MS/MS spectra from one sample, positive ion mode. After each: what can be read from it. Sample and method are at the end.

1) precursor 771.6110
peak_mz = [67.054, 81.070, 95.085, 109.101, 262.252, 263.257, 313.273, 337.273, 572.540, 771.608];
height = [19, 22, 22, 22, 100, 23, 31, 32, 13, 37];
Tentative composition C46H84NaO7+. This scan alone may not settle the call. (p = 0.59). RT 10.6 min.
Peak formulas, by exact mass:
771.608 C46H84NaO7+ precursor
337.273 C21H37O3+
313.273 C19H37O3+
109.101 C8H13+
95.085 C7H11+
81.070 C6H9+
67.054 C5H7+

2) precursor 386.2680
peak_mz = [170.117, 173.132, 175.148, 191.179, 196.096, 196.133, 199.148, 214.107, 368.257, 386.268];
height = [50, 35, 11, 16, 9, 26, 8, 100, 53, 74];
Ion C24H36NO3+, likely [M+H]+ of C24H35NO3; structure open. (p = 0.92). RT 10.6 min.
Peak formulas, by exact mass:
386.268 C24H36NO3+ precursor
368.257 C24H34NO2+ loss of H2O
199.148 C15H19+
196.133 C11H18NO2+
196.096 C10H14NO3+
191.179 C14H23+
175.148 C13H19+
173.132 C13H17+
170.117 C9H16NO2+

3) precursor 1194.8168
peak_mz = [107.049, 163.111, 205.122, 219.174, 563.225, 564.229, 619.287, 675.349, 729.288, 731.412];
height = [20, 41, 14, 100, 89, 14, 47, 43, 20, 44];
[M+NH4]+ of C73H108O12, probably Antioxidant 1010, CC(C)(C)c1cc(CCC(=O)OCC(COC(=O)CCc2cc(C(C)(C)C)c(O)c(C(C)(C)C)c2)(COC(=O)CCc2cc(C(C)(C)C)c(O)c(C(C)(C)C)c2)COC(=O)CCc2cc(C(C)(C)C)c(O)c(C(C)(C)C)c2)cc(C(C)(C)C)c1O. (p = 0.84). RT 10.6 min.
Structure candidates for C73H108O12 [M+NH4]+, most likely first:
Antioxidant 1010, CC(C)(C)c1cc(CCC(=O)OCC(COC(=O)CCc2cc(C(C)(C)C)c(O)c(C(C)(C)C)c2)(COC(=O)CCc2cc(C(C)(C)C)c(O)c(C(C)(C)C)c2)COC(=O)CCc2cc(C(C)(C)C)c(O)c(C(C)(C)C)c2)cc(C(C)(C)C)c1O, p=0.84
something else, p=0.16
Peak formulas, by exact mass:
731.412 C44H59O9+
729.288 C41H45O12+
675.349 C40H51O9+
219.174 C15H23O+ (piece *Cc1cc(C(C)(C)C)c(O)c(C(C)(C)C)c1)
205.122 C13H17O2+
163.111 C11H15O+
107.049 C7H7O+ hydroxybenzyl

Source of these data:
Sample origin: Alternaria
Mass spectrometer: Q Exactive
Method: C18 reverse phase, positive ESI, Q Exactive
Extract: ethyl acetate
Time: 3 weeks
Material: fungal culture extract
Dataset: Chemical and Genetic Fungal Diversity
MassIVE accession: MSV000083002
